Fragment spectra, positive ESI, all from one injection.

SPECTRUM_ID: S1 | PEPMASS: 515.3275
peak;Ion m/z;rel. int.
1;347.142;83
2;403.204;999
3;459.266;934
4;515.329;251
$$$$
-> Ion C31H48O4P+, likely [M+H]+ of C31H47O4P; structure open. (p = 0.85). RT = 1883 s.
Fragment ions: 347.142 C19H24O4P+ (loss of C12H24) | 403.204 C23H32O4P+ (loss of C8H16) | 459.266 C27H40O4P+ (loss of C4H8) | 515.329 C31H48O4P+ (precursor)

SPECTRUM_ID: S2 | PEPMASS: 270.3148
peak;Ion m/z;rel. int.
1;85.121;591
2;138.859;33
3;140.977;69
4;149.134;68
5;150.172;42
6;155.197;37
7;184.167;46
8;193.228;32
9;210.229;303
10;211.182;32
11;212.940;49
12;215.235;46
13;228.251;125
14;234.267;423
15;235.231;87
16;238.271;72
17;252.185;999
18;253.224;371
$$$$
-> Tentative composition C18H40N+. This scan alone may not settle the call. Some main peaks are unassigned, so the spectrum may be mixed. RT = 1886 s

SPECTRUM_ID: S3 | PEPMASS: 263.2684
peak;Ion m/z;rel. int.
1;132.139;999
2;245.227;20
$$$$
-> Tentative composition C14H35N2O2+. This scan alone may not settle the call. (p = 0.71). RT = 1887 s.
Fragment ions: 132.139 C7H18NO+ (loss of C7H17NO)

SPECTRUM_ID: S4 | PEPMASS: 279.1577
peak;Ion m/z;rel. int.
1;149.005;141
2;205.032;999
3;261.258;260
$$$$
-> The ion is C16H23O4+. This scan alone may not settle the call. Some main peaks are unassigned, so the spectrum may be mixed. RT = 1892 s

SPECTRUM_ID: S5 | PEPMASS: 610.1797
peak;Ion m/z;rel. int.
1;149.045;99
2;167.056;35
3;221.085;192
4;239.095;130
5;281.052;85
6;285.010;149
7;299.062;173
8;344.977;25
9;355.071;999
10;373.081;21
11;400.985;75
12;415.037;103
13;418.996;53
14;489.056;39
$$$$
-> Reads as siloxane background ion. This scan alone may not settle the call. (p = 0.90). RT = 1893 s

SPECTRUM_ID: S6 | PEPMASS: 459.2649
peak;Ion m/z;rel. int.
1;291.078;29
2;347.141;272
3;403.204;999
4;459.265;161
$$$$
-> Tentative composition C27H40O4P+. (p = 0.54). RT = 1900 s.
Fragment ions: 347.141 C19H24O4P+ (loss of C8H16) | 403.204 C23H32O4P+ (loss of C4H8) | 459.265 C27H40O4P+ (precursor)

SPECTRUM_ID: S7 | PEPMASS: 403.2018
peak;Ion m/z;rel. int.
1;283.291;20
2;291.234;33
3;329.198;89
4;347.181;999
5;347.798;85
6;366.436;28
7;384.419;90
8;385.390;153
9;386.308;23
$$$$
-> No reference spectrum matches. Formula candidates: C23H32O4P+ (score 0.09, explains 32%). RT = 1902 s

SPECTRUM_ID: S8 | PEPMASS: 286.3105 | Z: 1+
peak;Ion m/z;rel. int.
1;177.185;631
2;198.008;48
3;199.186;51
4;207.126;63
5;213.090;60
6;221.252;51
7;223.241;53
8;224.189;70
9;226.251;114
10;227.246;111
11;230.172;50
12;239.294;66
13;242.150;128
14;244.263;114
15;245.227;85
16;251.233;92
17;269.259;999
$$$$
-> Tentative composition C18H40NO+. This scan alone may not settle the call. RT = 1915 s

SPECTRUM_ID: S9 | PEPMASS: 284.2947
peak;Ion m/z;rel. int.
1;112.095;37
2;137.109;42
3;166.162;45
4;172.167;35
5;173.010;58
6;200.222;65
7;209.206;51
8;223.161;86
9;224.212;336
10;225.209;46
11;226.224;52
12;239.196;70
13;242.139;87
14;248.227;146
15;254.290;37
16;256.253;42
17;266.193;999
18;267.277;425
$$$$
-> Tentative composition C18H38NO+. RT = 1917 s

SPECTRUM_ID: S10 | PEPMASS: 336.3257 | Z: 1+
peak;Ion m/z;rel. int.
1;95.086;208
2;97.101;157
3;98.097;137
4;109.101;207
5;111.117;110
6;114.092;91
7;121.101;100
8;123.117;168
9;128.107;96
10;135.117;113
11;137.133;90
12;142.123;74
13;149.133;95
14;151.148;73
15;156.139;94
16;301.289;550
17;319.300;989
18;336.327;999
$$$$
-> The ion is C22H42NO+. (p = 0.99). RT = 1922 s.
Fragment ions: 95.086 C7H11+ | 97.101 C7H13+ | 98.097 C6H12N+ | 109.101 C8H13+ | 111.117 C8H15+ | 114.092 C6H12NO+ | 121.101 C9H13+ | 123.117 C9H15+ | 128.107 C7H14NO+ | 135.117 C10H15+ | 137.133 C10H17+ (loss of C12H25NO) | 142.123 C8H16NO+ (loss of C14H26) | 149.133 C11H17+ (loss of C11H25NO) | 151.148 C11H19+ (loss of C11H23NO) | 156.139 C9H18NO+ (loss of C13H24) | 301.289 C22H37+ (loss of H2O + NH3) | 319.300 C22H39O+ (loss of NH3) | 336.327 C22H42NO+ (precursor)

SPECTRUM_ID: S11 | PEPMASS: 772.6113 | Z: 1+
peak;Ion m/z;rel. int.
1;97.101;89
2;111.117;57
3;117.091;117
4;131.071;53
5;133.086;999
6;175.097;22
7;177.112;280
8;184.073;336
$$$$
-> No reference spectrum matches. No confident formula. Small ions: 111.117 C8H15+, 97.101 C7H13+. RT = 1923 s

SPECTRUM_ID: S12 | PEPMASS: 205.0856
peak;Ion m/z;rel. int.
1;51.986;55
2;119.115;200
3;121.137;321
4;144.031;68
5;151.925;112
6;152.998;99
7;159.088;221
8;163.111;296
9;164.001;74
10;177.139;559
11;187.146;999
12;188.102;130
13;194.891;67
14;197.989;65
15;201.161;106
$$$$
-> Tentative composition C12H13O3+. This scan alone may not settle the call. Some main peaks are unassigned, so the spectrum may be mixed. RT = 1926 s

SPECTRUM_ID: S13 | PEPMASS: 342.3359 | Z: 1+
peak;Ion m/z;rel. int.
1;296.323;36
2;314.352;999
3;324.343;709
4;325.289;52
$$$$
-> Tentative composition C21H44NO2+. This scan alone may not settle the call. Some main peaks are unassigned, so the spectrum may be mixed. RT = 1928 s

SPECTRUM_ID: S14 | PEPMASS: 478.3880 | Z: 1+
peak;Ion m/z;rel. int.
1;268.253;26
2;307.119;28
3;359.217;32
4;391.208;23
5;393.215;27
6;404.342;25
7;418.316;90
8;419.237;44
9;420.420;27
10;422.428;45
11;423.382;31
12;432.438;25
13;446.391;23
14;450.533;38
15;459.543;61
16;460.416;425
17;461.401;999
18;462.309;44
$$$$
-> Tentative composition C29H52NO4+. This scan alone may not settle the call. Some main peaks are unassigned, so the spectrum may be mixed. RT = 1931 s

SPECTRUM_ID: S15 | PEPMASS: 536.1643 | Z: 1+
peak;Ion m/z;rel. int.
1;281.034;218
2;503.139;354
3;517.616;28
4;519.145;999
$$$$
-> Reads as siloxane background ion. This scan alone may not settle the call. (p = 0.93). RT = 1938 s

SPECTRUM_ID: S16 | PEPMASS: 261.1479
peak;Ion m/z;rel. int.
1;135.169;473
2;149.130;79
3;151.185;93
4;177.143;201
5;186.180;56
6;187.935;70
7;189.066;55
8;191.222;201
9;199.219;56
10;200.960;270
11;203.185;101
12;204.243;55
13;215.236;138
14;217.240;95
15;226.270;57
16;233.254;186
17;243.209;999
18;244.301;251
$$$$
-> The ion is C16H21O3+. This scan alone may not settle the call. Some main peaks are unassigned, so the spectrum may be mixed. RT = 1945 s

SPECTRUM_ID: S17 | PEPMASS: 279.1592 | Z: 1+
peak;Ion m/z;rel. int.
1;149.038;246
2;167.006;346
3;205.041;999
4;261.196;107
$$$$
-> Tentative composition C16H23O4+. Some main peaks are unassigned, so the spectrum may be mixed. RT = 1955 s

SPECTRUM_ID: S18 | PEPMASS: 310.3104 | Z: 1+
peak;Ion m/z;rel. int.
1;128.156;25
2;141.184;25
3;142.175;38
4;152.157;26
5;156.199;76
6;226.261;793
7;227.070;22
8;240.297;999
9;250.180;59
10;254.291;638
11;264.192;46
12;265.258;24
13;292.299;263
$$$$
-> Tentative composition C20H40NO+. This scan alone may not settle the call. RT = 1959 s

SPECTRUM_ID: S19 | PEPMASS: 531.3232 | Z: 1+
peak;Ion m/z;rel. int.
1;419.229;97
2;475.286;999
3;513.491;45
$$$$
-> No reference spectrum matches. Formula candidates: C33H43N2O4+ (score 0.08, explains 72%). RT = 1962 s

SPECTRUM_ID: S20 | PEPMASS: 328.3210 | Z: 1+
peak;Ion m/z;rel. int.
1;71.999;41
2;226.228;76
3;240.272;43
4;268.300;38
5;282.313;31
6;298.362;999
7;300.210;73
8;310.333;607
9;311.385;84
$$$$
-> The ion is C20H42NO2+. This scan alone may not settle the call. RT = 1964 s

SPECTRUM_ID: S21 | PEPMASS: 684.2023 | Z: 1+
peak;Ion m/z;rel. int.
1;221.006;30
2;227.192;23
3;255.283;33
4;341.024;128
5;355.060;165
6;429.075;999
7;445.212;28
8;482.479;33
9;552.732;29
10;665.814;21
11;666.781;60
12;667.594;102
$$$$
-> Reads as siloxane background ion. This scan alone may not settle the call. (p = 0.92). RT = 1967 s

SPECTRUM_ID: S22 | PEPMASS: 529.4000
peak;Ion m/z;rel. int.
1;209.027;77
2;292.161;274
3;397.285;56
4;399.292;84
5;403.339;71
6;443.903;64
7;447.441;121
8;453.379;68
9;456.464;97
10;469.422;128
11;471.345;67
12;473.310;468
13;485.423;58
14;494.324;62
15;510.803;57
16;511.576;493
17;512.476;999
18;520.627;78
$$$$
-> Tentative composition C32H53N2O4+. This scan alone may not settle the call. Some main peaks are unassigned, so the spectrum may be mixed. RT = 1970 s

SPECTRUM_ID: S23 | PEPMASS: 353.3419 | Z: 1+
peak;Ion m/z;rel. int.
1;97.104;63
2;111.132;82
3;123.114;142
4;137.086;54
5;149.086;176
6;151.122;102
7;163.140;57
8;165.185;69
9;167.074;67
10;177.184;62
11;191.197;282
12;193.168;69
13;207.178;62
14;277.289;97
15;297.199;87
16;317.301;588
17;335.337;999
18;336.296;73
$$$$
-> The ion is C23H45O2+. This scan alone may not settle the call. Some main peaks are unassigned, so the spectrum may be mixed. RT = 1976 s

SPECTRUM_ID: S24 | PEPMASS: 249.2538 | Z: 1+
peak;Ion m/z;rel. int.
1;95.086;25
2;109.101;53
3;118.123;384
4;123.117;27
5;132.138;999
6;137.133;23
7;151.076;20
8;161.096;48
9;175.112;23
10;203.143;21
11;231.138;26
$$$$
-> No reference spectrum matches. No confident formula. Small ions: 132.138 C7H18NO+, 118.123 C6H16NO+. RT = 1976 s

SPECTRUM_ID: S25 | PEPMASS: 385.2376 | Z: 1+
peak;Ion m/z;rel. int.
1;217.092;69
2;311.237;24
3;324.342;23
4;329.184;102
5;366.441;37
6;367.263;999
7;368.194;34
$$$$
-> The ion is C24H33O4+. This scan alone may not settle the call. Some main peaks are unassigned, so the spectrum may be mixed. RT = 1978 s

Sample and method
Source: Homo sapiens
Instrument: LTQ Orbitrap Velos
Sample metadata: material: primary lung fibroblasts; time: 24 h; treatment: mock infection (control); method: lipidomics LC-MS/MS, HSST3 column, positive mode
Title: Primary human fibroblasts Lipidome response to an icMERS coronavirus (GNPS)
